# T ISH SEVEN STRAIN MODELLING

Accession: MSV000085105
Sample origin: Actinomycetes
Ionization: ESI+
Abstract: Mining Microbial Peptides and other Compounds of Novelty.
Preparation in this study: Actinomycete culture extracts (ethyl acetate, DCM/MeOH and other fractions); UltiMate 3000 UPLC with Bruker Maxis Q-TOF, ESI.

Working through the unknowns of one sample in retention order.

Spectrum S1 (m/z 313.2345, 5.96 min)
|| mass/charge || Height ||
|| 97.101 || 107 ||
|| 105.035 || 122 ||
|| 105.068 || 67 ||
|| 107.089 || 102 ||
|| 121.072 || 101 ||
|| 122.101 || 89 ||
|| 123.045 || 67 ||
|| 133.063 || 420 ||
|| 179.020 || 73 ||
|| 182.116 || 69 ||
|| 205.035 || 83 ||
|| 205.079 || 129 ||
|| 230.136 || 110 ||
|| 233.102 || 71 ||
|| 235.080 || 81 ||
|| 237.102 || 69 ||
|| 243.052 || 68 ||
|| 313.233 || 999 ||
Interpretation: By mass alone: 97.101 C7H13+. Formula: undetermined. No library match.

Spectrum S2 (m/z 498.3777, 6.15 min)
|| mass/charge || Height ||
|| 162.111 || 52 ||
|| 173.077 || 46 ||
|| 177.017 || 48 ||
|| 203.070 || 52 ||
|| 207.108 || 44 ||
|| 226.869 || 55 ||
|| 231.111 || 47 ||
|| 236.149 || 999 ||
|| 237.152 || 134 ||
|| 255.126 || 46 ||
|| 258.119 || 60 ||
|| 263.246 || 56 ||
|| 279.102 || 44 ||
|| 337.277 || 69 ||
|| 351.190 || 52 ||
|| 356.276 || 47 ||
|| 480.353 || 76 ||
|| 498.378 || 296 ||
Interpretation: Tentative composition C28H52NO6+. Estimated probability 0.59.
Peaks:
177.017: C9H5O4+
203.070: C12H11O3+
236.149: C10H22NO5+
498.378: C28H52NO6+ (precursor)

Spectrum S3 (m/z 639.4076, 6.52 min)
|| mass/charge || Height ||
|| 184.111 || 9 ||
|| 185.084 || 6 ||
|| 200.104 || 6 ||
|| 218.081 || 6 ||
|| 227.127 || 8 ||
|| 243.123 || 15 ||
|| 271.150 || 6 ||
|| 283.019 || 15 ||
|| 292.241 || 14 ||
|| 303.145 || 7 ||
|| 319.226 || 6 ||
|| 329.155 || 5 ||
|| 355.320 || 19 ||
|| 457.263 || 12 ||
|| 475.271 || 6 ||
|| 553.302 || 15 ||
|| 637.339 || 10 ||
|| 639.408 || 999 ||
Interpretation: [M+Na]+ of C33H60O10; best candidate, uncertain: Nonoxynol-9, CCCCCCCCCc1ccc(OCCOCCOCCOCCOCCOCCOCCOCCOCCO)cc1. Class: Phenol ethers. This ion alone may not settle the call. Estimated probability 0.50.
Peaks:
227.127: C12H19O4+
243.123: C12H19O5+
271.150: C12H24NaO5+
303.145: C14H23O7+
355.320: C22H43O3+
639.408: C33H60NaO10+ (precursor)
